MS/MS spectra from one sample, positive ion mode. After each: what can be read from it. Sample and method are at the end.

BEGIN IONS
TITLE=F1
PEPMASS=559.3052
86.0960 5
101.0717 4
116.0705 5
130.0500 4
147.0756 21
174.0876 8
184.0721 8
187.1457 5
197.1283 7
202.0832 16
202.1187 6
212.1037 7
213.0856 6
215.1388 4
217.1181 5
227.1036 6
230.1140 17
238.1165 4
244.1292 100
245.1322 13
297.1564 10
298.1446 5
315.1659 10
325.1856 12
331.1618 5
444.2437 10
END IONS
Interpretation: By mass alone: 147.0756 C5H11N2O3+, 116.0705 C5H10NO2+, 86.0960 C5H12N+. Tentative formulas, best first: C23H47N2O13+ (score 0.09, explains 100%). Elutes at 71 s.

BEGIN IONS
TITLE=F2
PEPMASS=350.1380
84.0439 18 C4H6NO+
84.0814 5 C5H10N+
102.0548 44 C4H8NO2+
104.0532 30 C4H10NS+
110.0618 6
120.0806 19 C8H10N+
127.0863 7 C6H11N2O+
128.0709 6 C6H10NO2+
130.0407 5 C7H4N3+
133.0317 25 C5H9O2S+
140.0696 6 C7H10NO2+
150.0576 100 C5H12NO2S+
151.0625 8
152.0540 5
155.0814 86 C7H11N2O2+
166.0850 10
173.0629 7 C8H13O2S+
173.0914 66 C7H13N2O3+
175.0877 9
175.1185 6
183.0766 10 C8H11N2O3+
187.1068 5 C8H15N2O3+
188.0675 95
203.1043 10
221.0956 15 C8H17N2O3S+
229.1250 5 C12H21O2S+
END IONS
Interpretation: Tentatively Glu-Ala-Met, CSCCC(NC(=O)C(C)NC(=O)C(N)CCC(=O)O)C(=O)O or a related isomer (C13H23N3O6S, [M+H]+). Likely class: Polypeptides. Confidence 0.60. Elutes at 29 s.
Structure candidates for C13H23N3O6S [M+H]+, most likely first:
60% Glu-Ala-Met, CSCCC(NC(=O)C(C)NC(=O)C(N)CCC(=O)O)C(=O)O
40% none of these

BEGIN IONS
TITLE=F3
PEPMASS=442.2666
70.0660 7 C4H8N+
130.0498 10 C5H8NO3+
147.0762 37 C5H11N2O3+
173.1287 22 C8H17N2O2+
213.0860 7 C9H13N2O4+
213.1220 6
227.1027 10 C10H15N2O4+
230.1131 20 C9H16N3O4+
244.1284 100 C10H18N3O4+
245.1311 8
END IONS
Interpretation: C20H36N5O6+; most likely C20H35N5O6 as [M+H]+. No structure assigned. This scan alone may not settle the call. Confidence 0.82. Elutes at 57 s.
Structure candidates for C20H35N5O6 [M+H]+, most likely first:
8% CCC(C)C(N)C(=O)NC(C(=O)N1CCCC1C(=O)NC(CC(N)=O)C(=O)O)C(C)C (in silico)
6% CC(C)CC(N)C(=O)NC(C(=O)N1CCCC1C(=O)NC(CC(N)=O)C(=O)O)C(C)C (in silico)
86% none of these

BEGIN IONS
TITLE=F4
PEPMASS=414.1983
70.0680 13
72.0823 13
74.0622 7
84.0809 14 C5H10N+
86.0964 8 C5H12N+
102.0571 10
110.0700 23
129.0643 9
129.1023 100 C6H13N2O+
130.1068 12
145.0601 6 C5H9N2O3+
147.1096 8
155.1162 6
156.0775 30 C6H10N3O2+
171.0755 10 C7H11N2O3+
187.1094 22 C11H13N3+•
189.0843 9
210.1602 6 C11H20N3O+
213.1233 35 C10H17N2O3+
214.1239 9
216.1343 11 C9H18N3O3+
217.0844 6
226.0821 7 C9H12N3O4+
228.1693 7 C11H22N3O2+
244.1684 36
251.1521 7
269.1601 9
315.2008 11 C14H27N4O4+ loss of C3HNO3
END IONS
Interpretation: Ion formula probably C17H28N5O7+. This spectrum alone may not be enough to confirm it. Confidence 0.74. Elutes at 117 s.

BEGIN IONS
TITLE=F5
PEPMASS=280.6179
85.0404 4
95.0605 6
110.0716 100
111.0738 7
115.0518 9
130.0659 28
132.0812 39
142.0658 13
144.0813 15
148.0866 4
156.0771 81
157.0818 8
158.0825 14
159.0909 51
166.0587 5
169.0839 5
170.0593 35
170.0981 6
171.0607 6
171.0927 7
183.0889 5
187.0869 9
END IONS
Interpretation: Unknown. Elutes at 156 s.

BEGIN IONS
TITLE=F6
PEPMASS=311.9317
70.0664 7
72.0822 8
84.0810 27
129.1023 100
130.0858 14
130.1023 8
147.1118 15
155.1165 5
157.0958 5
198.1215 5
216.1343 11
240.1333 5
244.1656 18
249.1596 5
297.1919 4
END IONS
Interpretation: By mass alone: 84.0810 C5H10N+. Elutes at 100 s.

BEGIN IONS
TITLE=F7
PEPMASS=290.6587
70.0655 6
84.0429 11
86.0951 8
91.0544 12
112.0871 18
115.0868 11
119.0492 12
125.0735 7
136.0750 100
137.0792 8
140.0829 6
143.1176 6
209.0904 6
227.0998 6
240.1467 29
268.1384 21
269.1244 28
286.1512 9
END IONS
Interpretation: By mass alone: 70.0655 C4H8N+. Elutes at 158 s.

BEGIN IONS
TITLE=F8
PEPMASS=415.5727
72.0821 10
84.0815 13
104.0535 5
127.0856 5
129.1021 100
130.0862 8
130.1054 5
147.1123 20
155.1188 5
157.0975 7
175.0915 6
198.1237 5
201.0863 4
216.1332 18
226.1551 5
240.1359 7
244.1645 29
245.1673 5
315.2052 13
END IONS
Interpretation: By mass alone: 147.1123 C6H15N2O2+, 84.0815 C5H10N+. Elutes at 96 s.

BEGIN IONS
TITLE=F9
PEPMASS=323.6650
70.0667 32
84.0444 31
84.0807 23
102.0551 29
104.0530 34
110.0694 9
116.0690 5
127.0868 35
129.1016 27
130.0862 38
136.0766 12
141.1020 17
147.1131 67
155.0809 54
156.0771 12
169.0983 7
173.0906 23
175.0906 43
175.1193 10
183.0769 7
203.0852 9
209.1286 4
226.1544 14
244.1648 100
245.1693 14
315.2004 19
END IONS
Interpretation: By mass alone: 102.0551 C4H8NO2+, 84.0807 C5H10N+, 84.0444 C4H6NO+. Elutes at 28 s.

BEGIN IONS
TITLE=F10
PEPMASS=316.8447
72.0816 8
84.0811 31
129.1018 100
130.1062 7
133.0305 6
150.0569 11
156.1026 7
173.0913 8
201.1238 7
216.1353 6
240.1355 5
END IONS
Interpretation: By mass alone: 84.0811 C5H10N+, 72.0816 C4H10N+. Elutes at 82 s.

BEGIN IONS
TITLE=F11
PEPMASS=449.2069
74.0586 4
98.0629 4
104.0526 47 C4H10NS+
105.0559 5
106.0507 7 C3H8NO3+
112.0758 10 C6H10NO+
116.0706 71 C5H10NO2+
117.0748 5
130.0857 67 C6H12NO2+
131.0828 5
139.0912 4
141.0654 31 C6H9N2O2+
157.0984 32
159.0748 7
167.0804 8 C8H11N2O2+
173.1288 5 C8H17N2O2+
175.1074 68 C7H15N2O3+
176.1071 5 C11H14NO+
182.0778 5 C4H12N3O5+
185.0924 100 C8H13N2O3+
186.0980 9
196.1080 7 C9H14N3O2+
199.1044 5 C4H15N4O5+
203.1027 48 C8H15N2O4+
205.1000 13
247.1106 37 C10H19N2O3S+
248.1124 5
316.1329 17 C13H22N3O4S+
END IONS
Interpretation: Tentatively CSCCC(NC(=O)C(NC(=O)C(N)C(C)O)C(C)O)C(=O)N1CCCC1C(=O)O or a related isomer (C18H32N4O7S, [M+H]+). Likely class: Carboxylic acids and derivatives. Confidence 0.60. Elutes at 116 s.
Structure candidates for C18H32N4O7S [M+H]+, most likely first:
60% CSCCC(NC(=O)C(NC(=O)C(N)C(C)O)C(C)O)C(=O)N1CCCC1C(=O)O
40% none of these

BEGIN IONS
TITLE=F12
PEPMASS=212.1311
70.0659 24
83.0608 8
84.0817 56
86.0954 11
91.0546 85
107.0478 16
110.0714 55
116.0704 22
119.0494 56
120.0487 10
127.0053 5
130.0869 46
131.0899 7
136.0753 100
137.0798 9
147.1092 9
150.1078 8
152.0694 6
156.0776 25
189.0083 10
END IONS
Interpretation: Unassigned. Elutes at 27 s.

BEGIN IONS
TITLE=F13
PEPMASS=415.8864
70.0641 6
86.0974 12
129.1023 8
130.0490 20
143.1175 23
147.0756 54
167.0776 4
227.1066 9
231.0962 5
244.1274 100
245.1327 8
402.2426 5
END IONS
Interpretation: By mass alone: 147.0756 C5H11N2O3+, 130.0490 C5H8NO3+, 129.1023 C6H13N2O+, 70.0641 C4H8N+. Elutes at 73 s.

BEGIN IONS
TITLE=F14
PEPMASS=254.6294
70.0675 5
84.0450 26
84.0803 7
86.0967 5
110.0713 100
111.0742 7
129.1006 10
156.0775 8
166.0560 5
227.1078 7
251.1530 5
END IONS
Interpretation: Unassigned. Elutes at 44 s.

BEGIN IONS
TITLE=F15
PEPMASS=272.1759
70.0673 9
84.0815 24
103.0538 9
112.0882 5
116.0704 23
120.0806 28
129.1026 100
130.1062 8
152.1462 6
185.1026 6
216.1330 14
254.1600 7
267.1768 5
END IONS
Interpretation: Tentative formulas, best first: C16H22N3O+ (score 0.73, explains 51%). If right, neutral C16H21N3O, [M+H]+. If C16H22N3O+: assigned ions: 129.1026 C6H13N2O+, 120.0806 C8H10N+, 103.0538 C8H7+, 84.0815 C5H10N+. Elutes at 164 s.

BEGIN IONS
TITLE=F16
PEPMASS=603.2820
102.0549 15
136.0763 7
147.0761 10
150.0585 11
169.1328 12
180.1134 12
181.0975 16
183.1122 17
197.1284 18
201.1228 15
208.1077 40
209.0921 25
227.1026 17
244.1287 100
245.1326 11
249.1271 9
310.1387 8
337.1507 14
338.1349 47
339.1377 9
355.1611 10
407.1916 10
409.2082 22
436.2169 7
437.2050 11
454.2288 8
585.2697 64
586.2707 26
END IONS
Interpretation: Losses from the precursor: H2O to 585.2697. By mass alone: 147.0761 C5H11N2O3+, 136.0763 C8H10NO+, 102.0549 C4H8NO2+. Tentative formulas, best first: C33H39N4O7+ (score 0.08, explains 91%). Elutes at 180 s.

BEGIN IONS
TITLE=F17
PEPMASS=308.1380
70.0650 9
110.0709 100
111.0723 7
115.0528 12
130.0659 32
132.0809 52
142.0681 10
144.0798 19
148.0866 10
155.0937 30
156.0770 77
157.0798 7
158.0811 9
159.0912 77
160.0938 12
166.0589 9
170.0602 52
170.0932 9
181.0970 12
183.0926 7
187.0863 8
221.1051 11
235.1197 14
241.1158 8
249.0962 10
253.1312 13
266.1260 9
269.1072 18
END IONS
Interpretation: By mass alone: 159.0912 C10H11N2+, 158.0811 C7H12NO3+, 148.0866 C8H10N3+, 144.0798 C10H10N+, 132.0809 C9H10N+, 130.0659 C9H8N+, 110.0709 C5H8N3+, 70.0650 C4H8N+. Elutes at 174 s.

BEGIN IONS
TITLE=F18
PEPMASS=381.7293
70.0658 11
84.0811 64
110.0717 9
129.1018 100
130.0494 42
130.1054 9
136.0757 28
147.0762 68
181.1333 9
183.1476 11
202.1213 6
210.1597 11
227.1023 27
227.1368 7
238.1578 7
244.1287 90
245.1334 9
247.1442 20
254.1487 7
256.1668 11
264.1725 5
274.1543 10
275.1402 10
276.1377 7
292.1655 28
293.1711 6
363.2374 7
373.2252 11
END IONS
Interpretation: By mass alone: 147.0762 C5H11N2O3+, 136.0757 C8H10NO+, 130.0494 C5H8NO3+, 84.0811 C5H10N+, 70.0658 C4H8N+. Elutes at 50 s.

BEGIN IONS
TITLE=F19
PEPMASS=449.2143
110.0713 55 C5H8N3+
112.0873 11 C5H10N3+
115.0852 9
116.0715 8
129.1018 24 C6H13N2O+
136.0755 18 C8H10NO+
157.0979 8 C7H13N2O2+
165.0536 10 C9H9O3+
175.1180 29 C6H15N4O2+
178.1352 19 C12H18O+•
181.0988 9
182.0798 14 C7H10N4O2+•
185.0918 8 C8H13N2O3+
209.0920 20 C10H13N2O3+
217.0827 12
223.1548 56
240.1386 21 C16H18NO+
251.1495 23
268.1421 17
269.1263 11
286.1505 100 C11H20N5O4+
287.1508 14 C15H19N4O2+
321.1559 9 C15H21N4O4+
361.1993 15
374.1660 9
391.1941 23
411.7274 12
449.2142 93 C20H29N6O6+ (precursor)
END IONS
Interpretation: Ion formula probably C20H29N6O6+. This scan alone may not settle the call. Confidence 0.56. Elutes at 52 s.

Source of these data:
Source given for the study: food fermentation metagenome
Acquired on: maXis
Preparation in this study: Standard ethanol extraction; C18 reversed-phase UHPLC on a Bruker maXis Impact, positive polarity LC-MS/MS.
Study design: Untargeted metabolomics of a wide range of commercial cheeses from the Global FoodOmics project, extracted with ethanol. The design compares cheese types and styles, with blanks and standards as controls.
This injection: method: C18 RP-UHPLC, positive, maXis Impact; food category: Cheese_cow_soft_bloomy; material: bloomy cheese; extract: ethanol
Dataset: GFOP - Food - Plate7 cheese
